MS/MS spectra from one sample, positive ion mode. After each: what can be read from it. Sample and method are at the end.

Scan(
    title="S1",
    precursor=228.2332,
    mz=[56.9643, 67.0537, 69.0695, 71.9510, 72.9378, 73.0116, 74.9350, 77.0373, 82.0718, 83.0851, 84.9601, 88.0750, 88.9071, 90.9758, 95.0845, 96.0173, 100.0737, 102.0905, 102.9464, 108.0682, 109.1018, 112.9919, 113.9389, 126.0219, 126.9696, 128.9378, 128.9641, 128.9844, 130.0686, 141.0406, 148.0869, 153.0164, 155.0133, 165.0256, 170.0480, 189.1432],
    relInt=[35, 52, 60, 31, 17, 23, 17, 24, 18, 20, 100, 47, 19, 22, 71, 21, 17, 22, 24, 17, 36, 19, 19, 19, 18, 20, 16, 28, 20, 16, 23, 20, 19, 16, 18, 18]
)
Low-mass fragments fit 88.0750 C4H10NO+, 83.0851 C6H11+, 69.0695 C5H9+. tR 8.8 min.

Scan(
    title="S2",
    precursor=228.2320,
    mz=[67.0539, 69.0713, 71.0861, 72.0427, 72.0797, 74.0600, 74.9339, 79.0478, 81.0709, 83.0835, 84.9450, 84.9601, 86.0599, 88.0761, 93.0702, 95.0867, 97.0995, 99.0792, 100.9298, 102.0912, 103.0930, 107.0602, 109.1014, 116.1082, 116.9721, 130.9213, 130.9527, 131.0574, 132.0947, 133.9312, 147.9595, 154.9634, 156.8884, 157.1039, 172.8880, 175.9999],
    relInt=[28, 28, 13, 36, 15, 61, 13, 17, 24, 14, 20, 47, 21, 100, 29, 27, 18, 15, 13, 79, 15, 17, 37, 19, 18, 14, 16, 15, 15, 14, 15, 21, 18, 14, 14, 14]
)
Main product ions: 102.0912 C5H12NO+, 88.0761 C4H10NO+. [M+H]+ of C14H29NO; a weak lead is Tetradecanamide, CCCCCCCCCCCCCC(N)=O or something close to it. Some main peaks are unassigned, so the spectrum may be mixed. tR 9.3 min.

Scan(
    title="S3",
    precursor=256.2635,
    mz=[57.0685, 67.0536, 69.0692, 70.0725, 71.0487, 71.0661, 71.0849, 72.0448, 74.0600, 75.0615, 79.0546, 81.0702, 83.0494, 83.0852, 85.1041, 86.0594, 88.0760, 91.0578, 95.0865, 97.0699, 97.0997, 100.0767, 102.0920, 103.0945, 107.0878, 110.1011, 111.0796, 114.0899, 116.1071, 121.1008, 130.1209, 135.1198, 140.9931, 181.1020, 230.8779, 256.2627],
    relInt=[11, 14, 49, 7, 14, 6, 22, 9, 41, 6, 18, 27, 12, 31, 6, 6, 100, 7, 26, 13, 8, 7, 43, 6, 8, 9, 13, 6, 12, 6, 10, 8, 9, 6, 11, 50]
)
Likely formula C16H33NO ([M+H]+, ion C16H34NO+). tR 10.0 min.
Ranked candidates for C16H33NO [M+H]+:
Palmitamide, CCCCCCCCCCCCCCCC(N)=O 30%
something else 70%

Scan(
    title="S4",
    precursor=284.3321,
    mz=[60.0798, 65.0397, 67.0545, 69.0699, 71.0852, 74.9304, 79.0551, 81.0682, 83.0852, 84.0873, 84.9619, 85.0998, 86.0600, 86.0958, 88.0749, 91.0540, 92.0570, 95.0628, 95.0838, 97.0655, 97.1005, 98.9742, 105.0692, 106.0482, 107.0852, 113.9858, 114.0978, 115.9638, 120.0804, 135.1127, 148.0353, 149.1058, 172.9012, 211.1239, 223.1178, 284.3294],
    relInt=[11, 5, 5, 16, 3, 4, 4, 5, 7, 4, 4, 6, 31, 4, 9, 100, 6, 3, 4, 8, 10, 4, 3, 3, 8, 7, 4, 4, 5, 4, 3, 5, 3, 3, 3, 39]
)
Best ion formula, uncertain: C19H42N+. tR 8.3 min.

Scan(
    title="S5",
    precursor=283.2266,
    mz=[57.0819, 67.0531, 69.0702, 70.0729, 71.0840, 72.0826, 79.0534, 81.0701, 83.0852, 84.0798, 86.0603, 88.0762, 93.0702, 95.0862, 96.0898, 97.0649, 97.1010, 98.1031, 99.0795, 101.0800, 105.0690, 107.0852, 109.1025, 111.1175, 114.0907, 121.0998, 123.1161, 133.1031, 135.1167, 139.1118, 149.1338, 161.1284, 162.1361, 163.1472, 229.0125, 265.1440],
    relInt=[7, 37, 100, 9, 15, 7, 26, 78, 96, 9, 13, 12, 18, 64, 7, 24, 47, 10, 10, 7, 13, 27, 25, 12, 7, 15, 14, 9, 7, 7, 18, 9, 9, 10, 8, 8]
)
Peaks explained: 95.0862 C7H11+, 83.0852 C6H11+, 81.0701 C6H9+, 69.0702 C5H9+. Best ion formula, uncertain: C17H31O3+. tR 8.9 min.
Ranked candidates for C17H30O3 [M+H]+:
CCOC(=O)C1OC1(C)CCCC(C)CCC=C(C)C 8%
something else 92%

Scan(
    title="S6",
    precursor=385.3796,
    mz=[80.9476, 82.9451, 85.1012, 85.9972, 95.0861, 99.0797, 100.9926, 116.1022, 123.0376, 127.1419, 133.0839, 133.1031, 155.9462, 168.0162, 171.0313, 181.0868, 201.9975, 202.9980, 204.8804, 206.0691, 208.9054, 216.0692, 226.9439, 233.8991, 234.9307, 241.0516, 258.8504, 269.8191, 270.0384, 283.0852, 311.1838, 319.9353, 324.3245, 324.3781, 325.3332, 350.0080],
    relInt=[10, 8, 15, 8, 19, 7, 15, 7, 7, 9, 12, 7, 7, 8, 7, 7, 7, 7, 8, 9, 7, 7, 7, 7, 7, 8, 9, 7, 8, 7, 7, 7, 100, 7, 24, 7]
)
Best ion formula, uncertain: C23H49N2O2+. tR 8.5 min.

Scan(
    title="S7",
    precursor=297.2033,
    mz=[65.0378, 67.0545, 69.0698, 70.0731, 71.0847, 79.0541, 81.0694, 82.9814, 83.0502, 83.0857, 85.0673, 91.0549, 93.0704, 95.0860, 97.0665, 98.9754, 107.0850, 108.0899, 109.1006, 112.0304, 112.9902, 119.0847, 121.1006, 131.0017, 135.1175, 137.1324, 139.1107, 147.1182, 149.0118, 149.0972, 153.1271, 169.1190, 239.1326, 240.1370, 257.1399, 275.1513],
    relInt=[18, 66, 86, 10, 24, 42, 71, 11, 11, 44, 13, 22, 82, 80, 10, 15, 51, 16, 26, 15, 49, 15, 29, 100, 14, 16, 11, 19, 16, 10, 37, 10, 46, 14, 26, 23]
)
Best ion formula, uncertain: C15H30NaO4+. This ion alone may not settle the call. tR 8.6 min.

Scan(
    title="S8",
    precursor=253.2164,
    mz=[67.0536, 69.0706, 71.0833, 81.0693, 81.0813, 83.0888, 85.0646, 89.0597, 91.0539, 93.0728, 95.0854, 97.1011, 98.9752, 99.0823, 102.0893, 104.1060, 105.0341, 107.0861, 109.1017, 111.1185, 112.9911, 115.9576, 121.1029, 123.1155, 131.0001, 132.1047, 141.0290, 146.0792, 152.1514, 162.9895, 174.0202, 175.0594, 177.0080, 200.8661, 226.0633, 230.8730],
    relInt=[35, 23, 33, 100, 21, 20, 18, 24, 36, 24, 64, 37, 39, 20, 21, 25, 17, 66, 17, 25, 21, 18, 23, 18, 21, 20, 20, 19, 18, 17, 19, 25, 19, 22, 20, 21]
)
Ion formula C16H29O2+; adduct and structure open. Some main peaks are unassigned, so the spectrum may be mixed. tR 8.6 min.

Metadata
Organism: Penicillium solitum
Mass spectrometer: impact
Sample: strain: 12; treatment: monoculture (no partner); medium: cheese curd agar
Title: Fungi IKproject pooledbiologicalreplicates MS2
Accession: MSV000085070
